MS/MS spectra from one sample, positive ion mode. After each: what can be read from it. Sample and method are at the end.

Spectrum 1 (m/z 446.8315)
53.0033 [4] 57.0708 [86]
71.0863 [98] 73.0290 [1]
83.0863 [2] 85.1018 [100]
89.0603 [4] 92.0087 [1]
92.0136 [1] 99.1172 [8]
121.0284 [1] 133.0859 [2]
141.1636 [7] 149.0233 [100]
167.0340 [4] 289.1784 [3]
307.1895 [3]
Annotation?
By mass alone: 99.1172 C7H15+, 85.1018 C6H13+. Observed at 2523 s.

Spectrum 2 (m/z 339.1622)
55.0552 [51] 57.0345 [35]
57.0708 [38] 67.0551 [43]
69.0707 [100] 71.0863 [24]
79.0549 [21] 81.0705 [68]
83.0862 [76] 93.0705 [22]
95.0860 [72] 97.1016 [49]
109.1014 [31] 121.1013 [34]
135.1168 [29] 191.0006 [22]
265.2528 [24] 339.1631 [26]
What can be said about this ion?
Formula candidates: C18H27O4S+ (68% of fragment height); C21H24ClN2+ (68% of fragment height). Top candidate: [M+H]+ of C18H26O4S. If C18H27O4S+: assigned ions: 135.1168 C10H15+, 121.1013 C9H13+, 109.1014 C8H13+, 97.1016 C7H13+, 95.0860 C7H11+, 93.0705 C7H9+, 83.0862 C6H11+, 81.0705 C6H9+, 79.0549 C6H7+, 71.0863 C5H11+, 69.0707 C5H9+, 67.0551 C5H7+, 57.0708 C4H9+, 57.0345 C3H5O+, 55.0552 C4H7+. Observed at 2528 s.

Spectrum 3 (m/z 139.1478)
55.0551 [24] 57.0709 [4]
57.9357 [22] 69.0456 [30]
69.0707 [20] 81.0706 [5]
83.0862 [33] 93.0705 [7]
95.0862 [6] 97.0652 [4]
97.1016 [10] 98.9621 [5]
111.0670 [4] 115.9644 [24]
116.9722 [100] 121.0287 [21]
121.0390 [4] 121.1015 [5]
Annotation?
Tentative composition C10H19+. This spectrum alone may not be enough to confirm it. Some main peaks are unassigned, so the spectrum may be mixed. Observed at 2535 s.

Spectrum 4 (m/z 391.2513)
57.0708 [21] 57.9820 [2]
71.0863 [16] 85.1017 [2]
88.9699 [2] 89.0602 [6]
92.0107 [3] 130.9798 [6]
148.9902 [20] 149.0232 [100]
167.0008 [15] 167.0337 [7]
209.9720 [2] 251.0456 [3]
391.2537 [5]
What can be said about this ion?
By mass alone: 89.0602 C4H9O2+, 71.0863 C5H11+. Observed at 2544 s.

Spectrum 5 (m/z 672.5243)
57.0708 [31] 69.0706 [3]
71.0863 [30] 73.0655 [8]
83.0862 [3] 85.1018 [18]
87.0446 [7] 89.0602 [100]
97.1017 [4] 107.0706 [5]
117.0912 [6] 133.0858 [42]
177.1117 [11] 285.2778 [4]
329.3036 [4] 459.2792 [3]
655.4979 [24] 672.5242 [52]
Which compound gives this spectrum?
Tentatively CCCCCCCCCCCCCCOCCOCCOCCOCCOCCOCCOCCOCCOCCOCCO or a related isomer (C34H70O11, [M+NH4]+). Likely class: Organooxygen compounds. Confidence 0.59. Observed at 2566 s.
Annotated peaks: m/z 57.0708 C4H9+; m/z 71.0863 C5H11+; m/z 73.0655 C4H9O+; m/z 85.1018 C6H13+; m/z 87.0446 C4H7O2+; m/z 89.0602 C4H9O2+; m/z 107.0706 C4H11O3+; m/z 117.0912 C6H13O2+; m/z 133.0858 C6H13O3+; m/z 672.5242 precursor
Candidates for C34H70O11 [M+NH4]+, with the chance of each: 59% CCCCCCCCCCCCCCOCCOCCOCCOCCOCCOCCOCCOCCOCCOCCO; 41% not listed

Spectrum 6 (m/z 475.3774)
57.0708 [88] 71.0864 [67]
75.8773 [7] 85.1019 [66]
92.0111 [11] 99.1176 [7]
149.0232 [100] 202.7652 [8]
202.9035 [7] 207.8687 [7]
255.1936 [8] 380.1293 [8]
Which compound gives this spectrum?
Likely formula C30H50O4 ([M+H]+, ion C30H51O4+). Likely class: Benzene and substituted derivatives. Confidence 0.87. Observed at 2566 s.
Annotated peaks: m/z 57.0708 C4H9+; m/z 71.0864 C5H11+; m/z 85.1019 C6H13+; m/z 99.1176 C7H15+; m/z 149.0232 C8H5O3+
Candidates for C30H50O4 [M+H]+, with the chance of each: 15% bis(9-methyldecyl) benzene-1,2-dicarboxylate, CC(C)CCCCCCCCOC(=O)c1ccccc1C(=O)OCCCCCCCCC(C)C; 7% Diundecyl phthalate, CCCCCCCCCCCOC(=O)c1ccccc1C(=O)OCCCCCCCCCCC; 5% bis(3,7,7-trimethyloctyl) benzene-1,2-dicarboxylate, CC(CCCC(C)(C)C)CCOC(=O)c1ccccc1C(=O)OCCC(C)CCCC(C)(C)C; 73% not listed

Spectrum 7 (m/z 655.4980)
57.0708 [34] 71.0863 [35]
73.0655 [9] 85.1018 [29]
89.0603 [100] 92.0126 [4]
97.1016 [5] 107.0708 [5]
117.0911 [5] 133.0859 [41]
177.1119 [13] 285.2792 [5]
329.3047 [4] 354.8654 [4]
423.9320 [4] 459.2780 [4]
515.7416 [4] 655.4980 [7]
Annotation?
Tentatively CCCCCCCCCCCCCCOCCOCCOCCOCCOCCOCCOCCOCCOCCOCCO or a related isomer (C34H70O11, [M+H]+). Likely class: Organooxygen compounds. Confidence 0.67. Observed at 2569 s.
Annotated peaks: m/z 57.0708 C4H9+; m/z 71.0863 C5H11+; m/z 73.0655 C4H9O+; m/z 85.1018 C6H13+; m/z 89.0603 C4H9O2+; m/z 97.1016 C7H13+; m/z 107.0708 C4H11O3+; m/z 117.0911 C6H13O2+; m/z 133.0859 C6H13O3+; m/z 177.1119 C8H17O4+; m/z 285.2792 C18H37O2+; m/z 655.4980 precursor
Candidates for C34H70O11 [M+H]+, with the chance of each: 67% CCCCCCCCCCCCCCOCCOCCOCCOCCOCCOCCOCCOCCOCCOCCO; 33% not listed

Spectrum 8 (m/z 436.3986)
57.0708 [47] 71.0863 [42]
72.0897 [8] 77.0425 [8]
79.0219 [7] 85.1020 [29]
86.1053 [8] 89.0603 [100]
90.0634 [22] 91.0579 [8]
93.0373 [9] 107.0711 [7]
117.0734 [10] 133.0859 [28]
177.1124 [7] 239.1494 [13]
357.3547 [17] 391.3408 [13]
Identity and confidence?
By mass alone: 133.0859 C6H13O3+, 107.0711 C4H11O3+, 89.0603 C4H9O2+, 85.1020 C6H13+. Possible markers: 133.0859 (polyethylene glycol unit), 89.0603 (polyethylene glycol unit). Observed at 2616 s.

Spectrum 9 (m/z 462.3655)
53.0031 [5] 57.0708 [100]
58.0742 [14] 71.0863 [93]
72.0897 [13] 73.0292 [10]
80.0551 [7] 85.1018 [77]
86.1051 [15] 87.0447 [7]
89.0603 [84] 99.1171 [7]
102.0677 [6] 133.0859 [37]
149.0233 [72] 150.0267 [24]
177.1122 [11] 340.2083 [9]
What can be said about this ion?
Likely formula C29H48O4 ([M+H]+, ion C29H49O4+). Likely class: Benzene and substituted derivatives. What was isolated is the M+1 isotope of that ion. Confidence 0.85. Observed at 2656 s.

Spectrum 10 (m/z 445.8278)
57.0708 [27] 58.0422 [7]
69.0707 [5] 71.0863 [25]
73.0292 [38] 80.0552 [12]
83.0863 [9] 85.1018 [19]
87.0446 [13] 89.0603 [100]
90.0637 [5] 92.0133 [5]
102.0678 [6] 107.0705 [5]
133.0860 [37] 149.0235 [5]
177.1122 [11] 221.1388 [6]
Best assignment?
By mass alone: 133.0860 C6H13O3+, 89.0603 C4H9O2+, 87.0446 C4H7O2+, 85.1018 C6H13+, 83.0863 C6H11+, 73.0292 C3H5O2+. Possible markers: 133.0860 (polyethylene glycol unit), 89.0603 (polyethylene glycol unit). Observed at 2657 s.

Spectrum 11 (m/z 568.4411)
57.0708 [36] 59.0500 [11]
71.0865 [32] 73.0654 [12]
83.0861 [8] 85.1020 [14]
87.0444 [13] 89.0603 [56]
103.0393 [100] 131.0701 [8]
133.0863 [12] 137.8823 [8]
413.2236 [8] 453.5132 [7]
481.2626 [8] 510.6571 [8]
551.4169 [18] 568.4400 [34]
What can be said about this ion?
Tentatively CCCCCCCCCCCCCCCOCCOCCOCCOCCOCCOCCOCC(=O)O or a related isomer (C29H58O9, [M+NH4]+). Likely class: Carboxylic acids and derivatives. Confidence 0.50. Observed at 2662 s.
Annotated peaks: m/z 57.0708 C4H9+; m/z 59.0500 C3H7O+; m/z 71.0865 C5H11+; m/z 73.0654 C4H9O+; m/z 83.0861 C6H11+; m/z 85.1020 C6H13+; m/z 87.0444 C4H7O2+; m/z 89.0603 C4H9O2+; m/z 103.0393 C4H7O3+; m/z 131.0701 C6H11O3+; m/z 133.0863 C6H13O3+; m/z 551.4169 C29H59O9+; m/z 568.4400 precursor
Candidates for C29H58O9 [M+NH4]+, with the chance of each: 50% CCCCCCCCCCCCCCCOCCOCCOCCOCCOCCOCCOCC(=O)O; 50% not listed

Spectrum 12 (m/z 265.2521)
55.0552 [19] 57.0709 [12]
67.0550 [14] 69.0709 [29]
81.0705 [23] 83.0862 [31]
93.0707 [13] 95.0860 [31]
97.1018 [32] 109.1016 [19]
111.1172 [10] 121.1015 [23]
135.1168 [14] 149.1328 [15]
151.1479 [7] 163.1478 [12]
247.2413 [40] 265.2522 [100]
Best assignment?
The ion is C18H33O+. Likely class: Fatty Acyls. Confidence 1.00. Observed at 2692 s.
Annotated peaks: m/z 55.0552 C4H7+; m/z 57.0709 C4H9+; m/z 67.0550 C5H7+; m/z 69.0709 C5H9+; m/z 81.0705 C6H9+; m/z 83.0862 C6H11+; m/z 93.0707 C7H9+; m/z 95.0860 C7H11+; m/z 97.1018 C7H13+; m/z 109.1016 C8H13+; m/z 111.1172 C8H15+; m/z 121.1015 C9H13+; m/z 135.1168 C10H15+; m/z 149.1328 C11H17+; m/z 151.1479 C11H19+; m/z 163.1478 C12H19+; m/z 265.2522 precursor

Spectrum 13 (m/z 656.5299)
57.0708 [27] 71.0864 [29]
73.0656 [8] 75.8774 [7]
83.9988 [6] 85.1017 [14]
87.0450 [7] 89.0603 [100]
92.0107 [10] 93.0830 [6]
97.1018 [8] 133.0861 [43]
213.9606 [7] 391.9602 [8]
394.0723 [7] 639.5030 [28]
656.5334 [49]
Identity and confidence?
Tentatively CCCCCCCCCCCCCCCCOCCOCCOCCOCCOCCOCCOCCOCCOCCO or a related isomer (C34H70O10, [M+NH4]+). Likely class: Organooxygen compounds. Confidence 0.59. Observed at 2835 s.
Annotated peaks: m/z 57.0708 C4H9+; m/z 71.0864 C5H11+; m/z 73.0656 C4H9O+; m/z 85.1017 C6H13+; m/z 87.0450 C4H7O2+; m/z 97.1018 C7H13+; m/z 656.5334 precursor
Candidates for C34H70O10 [M+NH4]+, with the chance of each: 59% CCCCCCCCCCCCCCCCOCCOCCOCCOCCOCCOCCOCCOCCOCCO; 41% not listed

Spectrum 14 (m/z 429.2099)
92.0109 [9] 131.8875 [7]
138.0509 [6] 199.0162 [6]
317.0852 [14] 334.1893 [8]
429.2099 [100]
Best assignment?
Likely formula C20H38O4S2 ([M+Na]+, ion C20H38NaO4S2+). Another ion of the same compound would help confirm this. Confidence 0.81. Observed at 2974 s.
Annotated peaks: m/z 138.0509 C8H10S+•; m/z 317.0852 C12H22NaO4S2+; m/z 429.2099 precursor

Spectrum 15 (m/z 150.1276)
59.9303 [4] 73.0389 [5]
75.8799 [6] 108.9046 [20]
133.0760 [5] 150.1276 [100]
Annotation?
Tentative composition C10H16N+. Observed at 2979 s.

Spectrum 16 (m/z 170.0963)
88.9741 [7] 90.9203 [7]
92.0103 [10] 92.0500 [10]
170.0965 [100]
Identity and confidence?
Tentative composition C12H12N+. Observed at 2984 s.

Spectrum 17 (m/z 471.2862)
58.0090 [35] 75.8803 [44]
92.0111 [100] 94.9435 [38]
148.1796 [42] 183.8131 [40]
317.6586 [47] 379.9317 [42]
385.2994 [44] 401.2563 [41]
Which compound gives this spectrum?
Tentative composition C27H44KO4+. Another ion of the same compound would help confirm this. Observed at 3073 s.

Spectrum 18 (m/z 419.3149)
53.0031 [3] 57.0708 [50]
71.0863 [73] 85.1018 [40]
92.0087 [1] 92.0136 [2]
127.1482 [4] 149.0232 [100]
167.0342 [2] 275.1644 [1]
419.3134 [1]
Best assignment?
By mass alone: 85.1018 C6H13+, 71.0863 C5H11+. Observed at 3089 s.

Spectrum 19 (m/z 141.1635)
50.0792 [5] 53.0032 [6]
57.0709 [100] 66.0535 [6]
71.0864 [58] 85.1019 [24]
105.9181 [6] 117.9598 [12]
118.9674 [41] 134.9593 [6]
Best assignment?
Tentative composition C10H21+. This spectrum alone may not be enough to confirm it. Confidence 0.83. Observed at 3270 s.
Annotated peaks: m/z 57.0709 C4H9+; m/z 71.0864 C5H11+; m/z 85.1019 C6H13+

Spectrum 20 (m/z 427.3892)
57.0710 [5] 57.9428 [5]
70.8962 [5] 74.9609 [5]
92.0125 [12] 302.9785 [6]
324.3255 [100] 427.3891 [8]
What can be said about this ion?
Tentative composition C25H51N2O3+. A better scan would help confirm this. Observed at 3286 s.

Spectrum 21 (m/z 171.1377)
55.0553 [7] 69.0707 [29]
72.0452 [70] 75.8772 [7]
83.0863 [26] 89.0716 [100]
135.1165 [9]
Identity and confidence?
Likely formula C10H18O2 ([M+H]+, ion C10H19O2+). Observed at 3298 s.

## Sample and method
Acquired on: Q Exactive
Study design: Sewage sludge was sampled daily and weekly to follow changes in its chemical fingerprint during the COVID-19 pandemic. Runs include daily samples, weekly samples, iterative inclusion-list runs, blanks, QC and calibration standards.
Material: sewage sludge
Method: iterative inclusion list acquisition
Project: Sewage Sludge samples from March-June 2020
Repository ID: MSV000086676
